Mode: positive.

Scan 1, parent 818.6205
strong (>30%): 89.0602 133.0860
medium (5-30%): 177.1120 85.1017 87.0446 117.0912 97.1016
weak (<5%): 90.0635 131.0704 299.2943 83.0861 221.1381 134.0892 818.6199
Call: [M+NH4]+ of C41H84O14; a weak lead is CCCCCCCCCCCCCCCOCCOCCOCCOCCOCCOCCOCCOCCOCCOCCOCCOCCOCCO or something close to it. Eluted at 350 s.
Peaks:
818.6199: precursor
299.2943: C19H39O2+
177.1120: C8H17O4+
133.0860: C6H13O3+
131.0704: C6H11O3+
117.0912: C6H13O2+
97.1016: C7H13+
89.0602: C4H9O2+
87.0446: C4H7O2+
85.1017: C6H13+
Ranked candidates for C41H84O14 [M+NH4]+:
0.50 CCCCCCCCCCCCCCCOCCOCCOCCOCCOCCOCCOCCOCCOCCOCCOCCOCCOCCO
0.50 something else

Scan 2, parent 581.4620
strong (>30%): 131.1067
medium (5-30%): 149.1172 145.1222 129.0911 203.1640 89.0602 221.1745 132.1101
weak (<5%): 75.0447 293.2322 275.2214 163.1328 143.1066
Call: Best ion formula, uncertain: C31H65O9+. This ion alone may not settle the call. Eluted at 339 s.
Peaks:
293.2322: C15H33O5+
221.1745: C11H25O4+
203.1640: C11H23O3+
149.1172: C7H17O3+
145.1222: C8H17O2+
131.1067: C7H15O2+
129.0911: C7H13O2+
75.0447: C3H7O2+

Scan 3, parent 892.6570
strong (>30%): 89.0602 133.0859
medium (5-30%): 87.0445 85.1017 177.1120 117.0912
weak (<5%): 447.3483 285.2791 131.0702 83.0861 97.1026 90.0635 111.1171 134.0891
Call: [M+NH4]+ of C44H90O16; a weak lead is CCCCCCCCCCCCCCOCCOCCOCCOCCOCCOCCOCCOCCOCCOCCOCCOCCOCCOCCOCCO or something close to it. Eluted at 343 s.
Peaks:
447.3483: C28H47O4+
285.2791: C18H37O2+
177.1120: C8H17O4+
133.0859: C6H13O3+
131.0702: C6H11O3+
117.0912: C6H13O2+
89.0602: C4H9O2+
87.0445: C4H7O2+
85.1017: C6H13+
Ranked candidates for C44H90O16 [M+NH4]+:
0.33 CCCCCCCCCCCCCCOCCOCCOCCOCCOCCOCCOCCOCCOCCOCCOCCOCCOCCOCCOCCO
0.67 something else

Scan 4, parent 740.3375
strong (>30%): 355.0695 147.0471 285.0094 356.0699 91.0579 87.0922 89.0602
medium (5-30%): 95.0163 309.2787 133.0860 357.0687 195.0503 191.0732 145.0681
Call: By mass alone: 133.0860 C6H13O3+, 89.0602 C4H9O2+, 87.0922 C4H11N2+. Commonly read as 133.0860 (polyethylene glycol unit), 89.0602 (polyethylene glycol unit), though other structures fit. No confident formula. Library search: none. Eluted at 349 s.

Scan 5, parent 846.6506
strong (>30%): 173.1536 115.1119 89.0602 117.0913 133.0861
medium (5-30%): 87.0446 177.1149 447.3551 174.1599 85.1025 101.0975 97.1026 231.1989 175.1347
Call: Likely formula C43H88O14 ([M+NH4]+, ion C43H92NO14+). Likely class: Organooxygen compounds. Eluted at 350 s.
Peaks:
177.1149: C11H15NO+•
173.1536: C10H21O2+
133.0861: C6H13O3+
117.0913: C6H13O2+
115.1119: C7H15O+
89.0602: C4H9O2+
87.0446: C4H7O2+
Ranked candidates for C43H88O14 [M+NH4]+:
0.05 CCCCOC(C)COC(C)COC(C)COC(C)COC(C)COC(C)COC(C)COC(C)COC(C)COC(C)COC(C)COC(C)COC(C)CO
0.04 CCCCOCC(C)OCC(C)OCC(C)OCC(C)OCC(C)OCC(C)OCC(C)OCC(C)OCC(C)OCC(C)OCC(C)OCC(C)OCC(C)O (in silico)
0.03 CCCCOCCCOCCCOCCCOCCCOCCCOCCCOCCCOCCCOCCCOCCCOCCCOCCCOCCCO
0.88 something else

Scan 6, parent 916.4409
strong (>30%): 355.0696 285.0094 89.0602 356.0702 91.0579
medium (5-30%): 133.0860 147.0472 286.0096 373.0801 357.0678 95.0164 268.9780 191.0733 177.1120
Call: By mass alone: 133.0860 C6H13O3+, 89.0602 C4H9O2+. Commonly read as 133.0860 (polyethylene glycol unit), 89.0602 (polyethylene glycol unit), though other structures fit. No confident formula. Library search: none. Eluted at 346 s.

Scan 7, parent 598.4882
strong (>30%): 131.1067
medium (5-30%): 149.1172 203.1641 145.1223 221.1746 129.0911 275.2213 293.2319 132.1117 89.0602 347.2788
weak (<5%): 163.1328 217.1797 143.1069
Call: Best ion formula, uncertain: C31H68NO9+. Eluted at 339 s.
Peaks:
293.2319: C15H33O5+
275.2213: C15H31O4+
221.1746: C11H25O4+
203.1641: C11H23O3+
149.1172: C7H17O3+
145.1223: C8H17O2+
131.1067: C7H15O2+
129.0911: C7H13O2+

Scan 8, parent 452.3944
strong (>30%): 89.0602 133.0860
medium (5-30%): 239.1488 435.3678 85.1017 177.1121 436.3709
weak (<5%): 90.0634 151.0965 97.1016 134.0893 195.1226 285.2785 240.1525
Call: [M+NH4]+ of C24H50O6; a weak lead is CCCCCCCCCCCCCCOCCOCCOCCOCCOCCO or something close to it. Likely class: Organooxygen compounds. Eluted at 347 s.
Peaks:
435.3678: C24H51O6+ loss of NH3
239.1488: C10H23O6+
151.0965: C6H15O4+
97.1016: C7H13+
85.1017: C6H13+
Ranked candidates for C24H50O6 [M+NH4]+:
0.55 CCCCCCCCCCCCCCOCCOCCOCCOCCOCCO
0.45 something else

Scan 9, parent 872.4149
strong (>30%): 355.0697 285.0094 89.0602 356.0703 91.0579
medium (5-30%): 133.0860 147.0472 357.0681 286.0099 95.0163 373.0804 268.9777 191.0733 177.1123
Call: By mass alone: 133.0860 C6H13O3+, 89.0602 C4H9O2+. Commonly read as 133.0860 (polyethylene glycol unit), 89.0602 (polyethylene glycol unit), though other structures fit. No confident formula. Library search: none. Eluted at 347 s.

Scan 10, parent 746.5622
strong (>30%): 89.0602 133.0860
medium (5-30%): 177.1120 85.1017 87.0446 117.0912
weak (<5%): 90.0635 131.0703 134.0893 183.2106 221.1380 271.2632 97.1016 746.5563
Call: [M+NH4]+ of C37H76O13; a weak lead is CCCCCCCCCCCCCOCCOCCOCCOCCOCCOCCOCCOCCOCCOCCOCCOCCO or something close to it. Eluted at 335 s.
Peaks:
746.5563: precursor
177.1120: C8H17O4+
133.0860: C6H13O3+
131.0703: C6H11O3+
117.0912: C6H13O2+
89.0602: C4H9O2+
87.0446: C4H7O2+
85.1017: C6H13+
Ranked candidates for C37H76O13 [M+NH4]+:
0.37 CCCCCCCCCCCCCOCCOCCOCCOCCOCCOCCOCCOCCOCCOCCOCCOCCO
0.04 CC(C)CCCCCCCCCCOCCOCCOCCOCCOCCOCCOCCOCCOCCOCCOCCOCCO
0.59 something else

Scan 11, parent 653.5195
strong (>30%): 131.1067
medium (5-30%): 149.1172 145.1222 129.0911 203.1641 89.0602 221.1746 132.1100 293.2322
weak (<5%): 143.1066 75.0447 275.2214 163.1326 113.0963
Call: By mass alone: 149.1172 C7H17O3+, 131.1067 C7H15O2+, 129.0911 C7H13O2+, 89.0602 C4H9O2+. Ranked ion formulas (unconfirmed): C35H73O10+ (score 0.39, explains 89%). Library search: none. Eluted at 350 s.

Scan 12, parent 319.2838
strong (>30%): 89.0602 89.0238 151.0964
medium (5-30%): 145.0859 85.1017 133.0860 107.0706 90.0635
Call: [M+H]+ of C18H38O4; a weak lead is Triethylene Glycol Monododecyl Ether, CCCCCCCCCCCCOCCOCCOCCO or something close to it. Likely class: Organooxygen compounds. Eluted at 334 s.
Peaks:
151.0964: C6H15O4+ loss of C12H24
145.0859: C7H13O3+ loss of C11H26O
107.0706: C4H11O3+
89.0238: C3H5O3+
85.1017: C6H13+
Ranked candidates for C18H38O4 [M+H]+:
0.58 Triethylene Glycol Monododecyl Ether, CCCCCCCCCCCCOCCOCCOCCO
0.03 2-[2-[2-(3-methylundecoxy)ethoxy]ethoxy]ethanol, CCCCCCCCC(C)CCOCCOCCOCCO
0.39 something else

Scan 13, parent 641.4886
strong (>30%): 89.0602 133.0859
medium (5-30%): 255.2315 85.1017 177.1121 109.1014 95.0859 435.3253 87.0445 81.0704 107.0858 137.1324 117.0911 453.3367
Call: By mass alone: 137.1324 C10H17+, 133.0859 C6H13O3+, 117.0911 C6H13O2+, 109.1014 C8H13+, 107.0858 C8H11+, 95.0859 C7H11+, 89.0602 C4H9O2+, 87.0445 C4H7O2+, 85.1017 C6H13+, 81.0704 C6H9+. Commonly read as 133.0859 (polyethylene glycol unit), 89.0602 (polyethylene glycol unit), though other structures fit. No confident formula. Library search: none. Eluted at 336 s.

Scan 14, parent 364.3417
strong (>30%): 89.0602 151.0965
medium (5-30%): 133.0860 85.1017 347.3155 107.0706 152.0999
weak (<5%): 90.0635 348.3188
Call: [M+NH4]+ of C20H42O4; a weak lead is 2-[2-(2-tetradecoxyethoxy)ethoxy]ethanol, CCCCCCCCCCCCCCOCCOCCOCCO or something close to it. Likely class: Organooxygen compounds. Eluted at 348 s.
Peaks:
347.3155: C20H43O4+ loss of NH3
151.0965: C6H15O4+
107.0706: C4H11O3+
85.1017: C6H13+
Ranked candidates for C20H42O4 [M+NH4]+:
0.61 2-[2-(2-tetradecoxyethoxy)ethoxy]ethanol, CCCCCCCCCCCCCCOCCOCCOCCO
0.39 something else

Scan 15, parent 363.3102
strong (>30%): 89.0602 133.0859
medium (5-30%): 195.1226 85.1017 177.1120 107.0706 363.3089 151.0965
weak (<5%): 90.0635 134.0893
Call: [M+H]+ of C20H42O5; a weak lead is 3,6,9,12-Tetraoxatetracosan-1-ol, CCCCCCCCCCCCOCCOCCOCCOCCO or something close to it. Likely class: Organooxygen compounds. Eluted at 334 s.
Peaks:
363.3089: precursor
195.1226: C8H19O5+ loss of C12H24
151.0965: C6H15O4+
107.0706: C4H11O3+
85.1017: C6H13+
Ranked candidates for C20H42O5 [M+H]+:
0.30 3,6,9,12-Tetraoxatetracosan-1-ol, CCCCCCCCCCCCOCCOCCOCCOCCO
0.03 2-[2-[2-[2-(3-methylundecoxy)ethoxy]ethoxy]ethoxy]ethanol, CCCCCCCCC(C)CCOCCOCCOCCOCCO
0.67 something else

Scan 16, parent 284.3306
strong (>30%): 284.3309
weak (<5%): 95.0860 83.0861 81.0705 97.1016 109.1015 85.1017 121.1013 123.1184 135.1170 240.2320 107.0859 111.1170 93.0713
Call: Best ion formula, uncertain: C19H42N+. Eluted at 343 s.

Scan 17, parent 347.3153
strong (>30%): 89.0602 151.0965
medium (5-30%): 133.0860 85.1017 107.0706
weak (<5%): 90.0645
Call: [M+H]+ of C20H42O4; probably 2-[2-(2-tetradecoxyethoxy)ethoxy]ethanol, CCCCCCCCCCCCCCOCCOCCOCCO or a near isomer. Likely class: Organooxygen compounds. Eluted at 348 s.
Peaks:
151.0965: C6H15O4+ loss of C14H28
107.0706: C4H11O3+
85.1017: C6H13+
Ranked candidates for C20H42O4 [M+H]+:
0.72 2-[2-(2-tetradecoxyethoxy)ethoxy]ethanol, CCCCCCCCCCCCCCOCCOCCOCCO
0.28 something else

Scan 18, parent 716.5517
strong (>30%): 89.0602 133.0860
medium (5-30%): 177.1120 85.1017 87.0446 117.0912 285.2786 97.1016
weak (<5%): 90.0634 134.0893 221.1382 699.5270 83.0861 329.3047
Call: [M+NH4]+ of C36H74O12; a weak lead is CCCCCCCCCCCCCCOCCOCCOCCOCCOCCOCCOCCOCCOCCOCCOCCO or something close to it. Likely class: Organooxygen compounds. Eluted at 344 s.
Peaks:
285.2786: C18H37O2+
177.1120: C8H17O4+
133.0860: C6H13O3+
117.0912: C6H13O2+
97.1016: C7H13+
89.0602: C4H9O2+
87.0446: C4H7O2+
85.1017: C6H13+
Ranked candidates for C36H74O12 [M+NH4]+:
0.69 CCCCCCCCCCCCCCOCCOCCOCCOCCOCCOCCOCCOCCOCCOCCOCCO
0.31 something else

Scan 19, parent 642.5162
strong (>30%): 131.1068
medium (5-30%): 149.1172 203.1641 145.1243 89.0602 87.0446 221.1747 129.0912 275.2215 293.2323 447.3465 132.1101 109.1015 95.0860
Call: Likely formula C33H68O10 ([M+NH4]+, ion C33H72NO10+). Likely class: Organooxygen compounds. This scan alone may not settle the call. Eluted at 340 s.
Peaks:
293.2323: C15H33O5+
275.2215: C15H31O4+
221.1747: C11H25O4+
203.1641: C11H23O3+
149.1172: C7H17O3+
131.1068: C7H15O2+
129.0912: C7H13O2+
109.1015: C8H13+
95.0860: C7H11+
89.0602: C4H9O2+
87.0446: C4H7O2+
Ranked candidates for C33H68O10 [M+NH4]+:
0.41 CCCCCCCCCCCCCCCOCCOCCOCCOCCOCCOCCOCCOCCOCCO
0.59 something else

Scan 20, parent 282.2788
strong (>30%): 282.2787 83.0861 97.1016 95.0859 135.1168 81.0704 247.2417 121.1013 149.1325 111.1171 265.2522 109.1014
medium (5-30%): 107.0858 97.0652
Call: A weak lead: FA 18:1 amide, C18H35NO, [M+H]+. Eluted at 345 s.
Peaks:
282.2787: precursor
265.2522: C18H33O+ loss of NH3
247.2417: C18H31+ loss of H2O + NH3
149.1325: C11H17+ loss of C7H19NO
135.1168: C10H15+ loss of C8H21NO
121.1013: C9H13+ loss of C9H23NO
111.1171: C8H15+ loss of C10H21NO
109.1014: C8H13+ loss of C10H23NO
107.0858: C8H11+ loss of C10H25NO
97.1016: C7H13+ loss of C11H23NO
97.0652: C6H9O+ loss of C12H27N
95.0859: C7H11+ loss of C11H25NO
83.0861: C6H11+ loss of C12H25NO
81.0704: C6H9+

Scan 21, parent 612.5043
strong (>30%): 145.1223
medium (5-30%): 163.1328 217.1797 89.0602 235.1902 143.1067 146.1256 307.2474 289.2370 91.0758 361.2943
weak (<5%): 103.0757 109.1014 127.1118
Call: Likely formula C32H66O9 ([M+NH4]+, ion C32H70NO9+). Eluted at 346 s.
Peaks:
307.2474: C16H35O5+
289.2370: C16H33O4+
235.1902: C12H27O4+
217.1797: C12H25O3+
163.1328: C8H19O3+
145.1223: C8H17O2+
143.1067: C8H15O2+
109.1014: C8H13+
103.0757: C5H11O2+
91.0758: C4H11O2+
Ranked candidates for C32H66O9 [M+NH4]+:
0.10 CCC(O)COC(CC)COC(CC)COC(CC)COC(CC)COC(CC)COC(CC)COC(CC)CO
0.07 OCCCCOCCCCOCCCCOCCCCOCCCCOCCCCOCCCCOCCCCO
0.83 something else

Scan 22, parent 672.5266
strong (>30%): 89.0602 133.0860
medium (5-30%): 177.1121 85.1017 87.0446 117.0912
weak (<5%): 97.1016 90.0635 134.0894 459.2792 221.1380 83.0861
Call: Likely formula C34H70O11 ([M+NH4]+, ion C34H74NO11+). Likely class: Organooxygen compounds. Eluted at 342 s.
Peaks:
459.2792: C20H43O11+
177.1121: C8H17O4+
133.0860: C6H13O3+
117.0912: C6H13O2+
97.1016: C7H13+
89.0602: C4H9O2+
87.0446: C4H7O2+
85.1017: C6H13+
Ranked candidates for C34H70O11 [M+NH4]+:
0.28 CCCCCCCCCCCCCCOCCOCCOCCOCCOCCOCCOCCOCCOCCOCCO
0.05 CCCCCCCCCCCCC(C)OCCOCCOCCOCCOCCOCCOCCOCCOCCOCCO (in silico)
0.67 something else

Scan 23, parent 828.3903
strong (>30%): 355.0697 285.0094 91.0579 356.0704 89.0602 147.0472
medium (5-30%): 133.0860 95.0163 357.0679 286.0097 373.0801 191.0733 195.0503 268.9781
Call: By mass alone: 133.0860 C6H13O3+, 89.0602 C4H9O2+. Commonly read as 133.0860 (polyethylene glycol unit), 89.0602 (polyethylene glycol unit), though other structures fit. No confident formula. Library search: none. Eluted at 347 s.

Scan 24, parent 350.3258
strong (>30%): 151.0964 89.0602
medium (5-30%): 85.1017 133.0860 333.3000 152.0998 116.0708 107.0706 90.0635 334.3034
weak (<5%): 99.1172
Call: [M+NH4]+ of C19H40O4; a weak lead is 2-[2-(2-tridecoxyethoxy)ethoxy]ethanol, CCCCCCCCCCCCCOCCOCCOCCO or something close to it. Likely class: Organooxygen compounds. Eluted at 336 s.
Peaks:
333.3000: C19H41O4+ loss of NH3
151.0964: C6H15O4+ loss of C13H29N
107.0706: C4H11O3+
85.1017: C6H13+
Ranked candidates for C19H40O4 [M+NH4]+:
0.56 2-[2-(2-tridecoxyethoxy)ethoxy]ethanol, CCCCCCCCCCCCCOCCOCCOCCO
0.07 2-[2-[2-(11-methyldodecoxy)ethoxy]ethoxy]ethanol, CC(C)CCCCCCCCCCOCCOCCOCCO
0.37 something else

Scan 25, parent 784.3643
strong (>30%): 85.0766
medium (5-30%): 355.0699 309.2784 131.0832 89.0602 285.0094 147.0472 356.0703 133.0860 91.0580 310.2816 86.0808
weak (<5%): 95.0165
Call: By mass alone: 133.0860 C6H13O3+, 89.0602 C4H9O2+, 85.0766 C4H9N2+. No confident formula. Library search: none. Eluted at 350 s.

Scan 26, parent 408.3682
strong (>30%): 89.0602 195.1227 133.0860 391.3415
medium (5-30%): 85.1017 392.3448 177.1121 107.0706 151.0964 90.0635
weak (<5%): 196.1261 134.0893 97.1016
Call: [M+NH4]+ of C22H46O5; a weak lead is 2-[2-[2-(2-tetradecoxyethoxy)ethoxy]ethoxy]ethanol, CCCCCCCCCCCCCCOCCOCCOCCOCCO or something close to it. Likely class: Organooxygen compounds. Eluted at 348 s.
Peaks:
391.3415: C22H47O5+ loss of NH3
195.1227: C8H19O5+
151.0964: C6H15O4+
107.0706: C4H11O3+
85.1017: C6H13+
Ranked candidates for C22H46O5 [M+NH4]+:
0.69 2-[2-[2-(2-tetradecoxyethoxy)ethoxy]ethoxy]ethanol, CCCCCCCCCCCCCCOCCOCCOCCOCCO
0.31 something else

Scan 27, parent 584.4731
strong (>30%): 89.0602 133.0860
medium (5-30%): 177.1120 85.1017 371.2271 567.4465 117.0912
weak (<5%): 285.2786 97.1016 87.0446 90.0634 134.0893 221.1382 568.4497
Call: [M+NH4]+ of C30H62O9; a weak lead is CCCCCCCCCCCCCCOCCOCCOCCOCCOCCOCCOCCOCCO or something close to it. Likely class: Organooxygen compounds. Eluted at 344 s.
Peaks:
567.4465: C30H63O9+ loss of NH3
371.2271: C16H35O9+
285.2786: C18H37O2+
177.1120: C8H17O4+
133.0860: C6H13O3+
117.0912: C6H13O2+
97.1016: C7H13+
89.0602: C4H9O2+
87.0446: C4H7O2+
85.1017: C6H13+
Ranked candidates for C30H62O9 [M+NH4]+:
0.65 CCCCCCCCCCCCCCOCCOCCOCCOCCOCCOCCOCCOCCO
0.35 something else

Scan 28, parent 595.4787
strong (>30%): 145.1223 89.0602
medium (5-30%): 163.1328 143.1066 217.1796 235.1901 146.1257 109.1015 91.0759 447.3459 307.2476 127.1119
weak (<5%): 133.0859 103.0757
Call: Likely formula C32H66O9 ([M+H]+, ion C32H67O9+). Likely class: Organooxygen compounds. Eluted at 346 s.
Peaks:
307.2476: C16H35O5+
235.1901: C12H27O4+
217.1796: C12H25O3+
163.1328: C8H19O3+
145.1223: C8H17O2+
143.1066: C8H15O2+
127.1119: C8H15O+
109.1015: C8H13+
103.0757: C5H11O2+
91.0759: C4H11O2+

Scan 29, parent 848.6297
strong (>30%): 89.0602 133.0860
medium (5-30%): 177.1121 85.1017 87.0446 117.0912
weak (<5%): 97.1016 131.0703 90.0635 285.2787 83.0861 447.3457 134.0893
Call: Likely formula C42H86O15 ([M+NH4]+, ion C42H90NO15+). Likely class: Organooxygen compounds. Eluted at 342 s.
Peaks:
177.1121: C8H17O4+
133.0860: C6H13O3+
117.0912: C6H13O2+
97.1016: C7H13+
89.0602: C4H9O2+
87.0446: C4H7O2+
85.1017: C6H13+
Ranked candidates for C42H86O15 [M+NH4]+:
0.47 CCCCCCCCCCCCCCOCCOCCOCCOCCOCCOCCOCCOCCOCCOCCOCCOCCOCCOCCO
0.53 something else

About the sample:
Organism or sample type: Homo sapiens
Acquired on: Q Exactive
Preparation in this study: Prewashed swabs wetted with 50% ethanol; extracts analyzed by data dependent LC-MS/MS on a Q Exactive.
Extract: 50% ethanol swab
Material: skin and surface swab
Data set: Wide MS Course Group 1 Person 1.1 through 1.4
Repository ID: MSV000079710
